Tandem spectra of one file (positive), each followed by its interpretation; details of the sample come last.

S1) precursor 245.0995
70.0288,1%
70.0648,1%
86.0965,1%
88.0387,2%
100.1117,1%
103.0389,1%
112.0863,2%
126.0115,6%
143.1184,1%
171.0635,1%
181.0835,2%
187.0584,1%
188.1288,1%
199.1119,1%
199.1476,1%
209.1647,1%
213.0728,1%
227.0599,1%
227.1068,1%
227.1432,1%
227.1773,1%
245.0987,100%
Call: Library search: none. Formula: undetermined. Losses from the precursor: CH4O to 213.0728, CH2O2 + H2O to 181.0835. Small ions: 112.0863 C5H10N3+, 103.0389 C4H7O3+, 88.0387 C3H6NO2+, 86.0965 C5H12N+, 70.0648 C4H8N+, 70.0288 C3H4NO+. Retention 102 s.

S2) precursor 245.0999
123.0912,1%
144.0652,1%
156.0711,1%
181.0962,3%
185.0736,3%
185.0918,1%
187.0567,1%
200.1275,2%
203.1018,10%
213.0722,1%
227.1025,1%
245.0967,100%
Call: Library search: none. Formula: undetermined. Small ions: 123.0912 C7H11N2+. Retention 78 s.

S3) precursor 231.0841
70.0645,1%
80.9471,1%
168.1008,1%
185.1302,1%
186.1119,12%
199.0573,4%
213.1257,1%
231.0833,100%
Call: Best ion formula, uncertain: C8H16NaO6+. Retention 52 s.

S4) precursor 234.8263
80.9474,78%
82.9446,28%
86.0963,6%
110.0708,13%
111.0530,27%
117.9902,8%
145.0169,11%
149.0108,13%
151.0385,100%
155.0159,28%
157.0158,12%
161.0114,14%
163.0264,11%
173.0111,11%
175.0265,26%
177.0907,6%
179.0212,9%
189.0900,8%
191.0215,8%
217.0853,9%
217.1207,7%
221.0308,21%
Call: Likely inorganic or metal-containing ion. This scan alone may not settle the call. (p = 0.78). Retention 48 s.

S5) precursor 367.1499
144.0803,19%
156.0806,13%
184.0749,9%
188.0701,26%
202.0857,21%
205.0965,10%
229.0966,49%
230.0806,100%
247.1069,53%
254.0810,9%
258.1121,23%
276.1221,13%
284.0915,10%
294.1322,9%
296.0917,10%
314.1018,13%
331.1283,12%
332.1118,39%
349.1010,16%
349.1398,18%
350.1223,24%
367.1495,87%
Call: [M+H]+ of C17H22N2O7; best candidate, uncertain: Tryptophan 2-C-mannoside, NC(Cc1c(C2OC(CO)C(O)C(O)C2O)[nH]c2ccccc12)C(=O)O. (p = 0.60). Retention 73 s.
Possible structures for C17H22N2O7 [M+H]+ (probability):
  Tryptophan 2-C-mannoside, NC(Cc1c(C2OC(CO)C(O)C(O)C2O)[nH]c2ccccc12)C(=O)O: 0.60
  O=C(O)C1Cc2c([nH]c3ccccc23)C(C(O)C(O)C(O)C(O)CO)N1: 0.10
  1-beta-D-Glucopyranosyl-L-tryptophan, NC(Cc1cn(C2OC(CO)C(O)C(O)C2O)c2ccccc12)C(=O)O: 0.06
  something else: 0.24

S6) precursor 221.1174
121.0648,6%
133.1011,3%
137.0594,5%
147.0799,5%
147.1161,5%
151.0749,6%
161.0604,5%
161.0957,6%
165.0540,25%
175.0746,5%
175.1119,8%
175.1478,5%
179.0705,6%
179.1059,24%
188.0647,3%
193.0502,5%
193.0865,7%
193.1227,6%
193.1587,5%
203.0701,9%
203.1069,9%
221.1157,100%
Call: Likely formula C13H16O3 ([M+H]+, ion C13H17O3+). (p = 0.75). Retention 30 s.

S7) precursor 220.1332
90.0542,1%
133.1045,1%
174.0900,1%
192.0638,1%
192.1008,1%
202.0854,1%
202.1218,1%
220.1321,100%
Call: Likely formula C13H17NO2 ([M+H]+, ion C13H18NO2+). (p = 0.83). Retention 87 s.

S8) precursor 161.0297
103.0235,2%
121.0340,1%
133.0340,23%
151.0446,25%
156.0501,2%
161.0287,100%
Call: Likely magnesium adduct ion: MgC4H9O5+. This scan alone may not settle the call. (p = 0.92). Retention 43 s.

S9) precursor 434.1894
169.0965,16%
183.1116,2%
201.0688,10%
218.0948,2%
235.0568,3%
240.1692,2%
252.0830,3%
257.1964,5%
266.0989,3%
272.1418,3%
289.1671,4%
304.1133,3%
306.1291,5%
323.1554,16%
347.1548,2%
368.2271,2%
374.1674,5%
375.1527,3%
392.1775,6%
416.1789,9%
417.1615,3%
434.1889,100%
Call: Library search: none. Ranked ion formulas (unconfirmed): C25H28N3O2S+ (score 0.59, explains 83%); C19H29N3NaO7+ (score 0.25, explains 87%). Top candidate: [M+H]+ of C25H27N3O2S. Losses from the precursor: NH3 to 417.1615, C2H2O to 392.1775, C2H4O2 to 374.1674. Small ions: 169.0965 C8H13N2O2+. Retention 62 s.

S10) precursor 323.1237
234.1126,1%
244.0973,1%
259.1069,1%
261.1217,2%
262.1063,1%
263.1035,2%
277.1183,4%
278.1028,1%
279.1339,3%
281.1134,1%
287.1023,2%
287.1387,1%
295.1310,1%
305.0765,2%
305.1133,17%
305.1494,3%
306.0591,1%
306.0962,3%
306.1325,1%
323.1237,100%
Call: The ion is C15H19N2O6+. Retention 99 s.

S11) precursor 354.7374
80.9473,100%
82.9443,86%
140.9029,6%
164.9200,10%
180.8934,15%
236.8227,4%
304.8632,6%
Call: Likely inorganic or metal-containing ion. (p = 0.80). Retention 47 s.

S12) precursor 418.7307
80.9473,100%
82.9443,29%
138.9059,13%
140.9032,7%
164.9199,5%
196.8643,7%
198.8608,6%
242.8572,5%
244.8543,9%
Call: Likely inorganic or metal-containing ion. (p = 0.80). Retention 47 s.

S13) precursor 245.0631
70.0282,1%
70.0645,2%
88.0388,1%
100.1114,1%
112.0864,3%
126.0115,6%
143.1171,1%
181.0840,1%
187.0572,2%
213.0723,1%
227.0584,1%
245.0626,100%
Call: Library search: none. Formula: undetermined. Small ions: 88.0388 C3H6NO2+, 70.0645 C4H8N+, 70.0282 C3H4NO+. Retention 100 s.

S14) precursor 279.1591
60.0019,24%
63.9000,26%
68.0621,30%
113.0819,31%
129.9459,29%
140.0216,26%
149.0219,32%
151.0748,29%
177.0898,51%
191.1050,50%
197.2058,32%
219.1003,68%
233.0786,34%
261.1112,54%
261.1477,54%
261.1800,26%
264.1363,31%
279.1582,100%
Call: The ion is C16H23O4+. Retention 18 s.

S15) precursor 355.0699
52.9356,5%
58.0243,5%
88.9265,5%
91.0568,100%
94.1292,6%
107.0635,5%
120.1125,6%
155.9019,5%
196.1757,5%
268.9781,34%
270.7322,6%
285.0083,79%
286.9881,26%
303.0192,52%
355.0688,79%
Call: Likely siloxane background ion. This scan alone may not settle the call. (p = 0.93). Retention 13 s.

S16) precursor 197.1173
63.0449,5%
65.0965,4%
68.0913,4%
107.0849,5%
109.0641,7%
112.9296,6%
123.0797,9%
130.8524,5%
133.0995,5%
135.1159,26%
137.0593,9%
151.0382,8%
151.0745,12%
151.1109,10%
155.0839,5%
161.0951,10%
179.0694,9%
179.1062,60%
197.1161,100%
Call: [M+H]+ of C11H16O3; best candidate, uncertain: Loliolide, CC1(C)CC(O)CC2(C)OC(=O)C=C12. (p = 0.59). Retention 12 s.
Possible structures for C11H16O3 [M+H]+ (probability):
  Loliolide, CC1(C)CC(O)CC2(C)OC(=O)C=C12: 0.59
  something else: 0.41

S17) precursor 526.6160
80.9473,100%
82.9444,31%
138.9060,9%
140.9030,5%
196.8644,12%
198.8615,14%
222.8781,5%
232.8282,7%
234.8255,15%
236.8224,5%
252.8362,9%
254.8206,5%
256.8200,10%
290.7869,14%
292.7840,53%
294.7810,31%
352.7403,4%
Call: Likely inorganic or metal-containing ion. (p = 0.80). Retention 40 s.

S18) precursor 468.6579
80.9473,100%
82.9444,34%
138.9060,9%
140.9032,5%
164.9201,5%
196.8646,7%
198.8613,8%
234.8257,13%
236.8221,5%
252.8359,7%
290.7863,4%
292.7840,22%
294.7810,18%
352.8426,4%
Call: Likely inorganic or metal-containing ion. (p = 0.80). Retention 41 s.

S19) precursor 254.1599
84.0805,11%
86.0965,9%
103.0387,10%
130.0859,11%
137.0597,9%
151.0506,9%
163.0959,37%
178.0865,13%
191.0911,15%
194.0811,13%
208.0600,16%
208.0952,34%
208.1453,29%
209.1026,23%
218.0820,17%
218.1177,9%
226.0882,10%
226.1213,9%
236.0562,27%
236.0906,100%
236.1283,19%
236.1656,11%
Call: The ion is C10H24NO6+. This scan alone may not settle the call. Retention 89 s.

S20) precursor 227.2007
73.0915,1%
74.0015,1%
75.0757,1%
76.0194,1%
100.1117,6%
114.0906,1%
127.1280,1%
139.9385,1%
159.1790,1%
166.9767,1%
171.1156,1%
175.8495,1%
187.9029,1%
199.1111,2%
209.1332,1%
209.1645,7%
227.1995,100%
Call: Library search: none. Formula: undetermined. Retention 4 s.

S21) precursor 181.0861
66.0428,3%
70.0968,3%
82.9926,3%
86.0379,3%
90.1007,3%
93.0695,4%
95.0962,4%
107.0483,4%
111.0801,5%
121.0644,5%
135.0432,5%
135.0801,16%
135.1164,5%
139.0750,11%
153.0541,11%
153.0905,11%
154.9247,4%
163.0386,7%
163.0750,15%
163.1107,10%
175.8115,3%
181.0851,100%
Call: Likely formula C10H12O3 ([M+H]+, ion C10H13O3+). (p = 0.80). Retention 25 s.
Possible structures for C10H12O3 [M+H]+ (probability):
  COc1ccc(CCC(=O)O)cc1: 0.11
  something else: 0.89

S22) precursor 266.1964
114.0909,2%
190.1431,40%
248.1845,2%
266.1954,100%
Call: Likely formula C12H27NO5 ([M+H]+, ion C12H28NO5+). (p = 0.84). Retention 63 s.
Possible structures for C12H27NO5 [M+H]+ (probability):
  CC(O)COCCN(CCO)CCOCC(C)O (in silico): 0.15
  OCCCOCCN(CCO)CCOCCCO (in silico): 0.05
  something else: 0.80

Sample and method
Source given for the study: environmental samples
Instrument: LTQ Orbitrap Elite
Material: seawater or river water
Extract: PPL solid-phase extraction
Site: Imperial Beach
Method: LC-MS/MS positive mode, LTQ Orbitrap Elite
Latitude and longitude as deposited: 32.58 N, 117.14 W
Setting: pier ocean water
Title: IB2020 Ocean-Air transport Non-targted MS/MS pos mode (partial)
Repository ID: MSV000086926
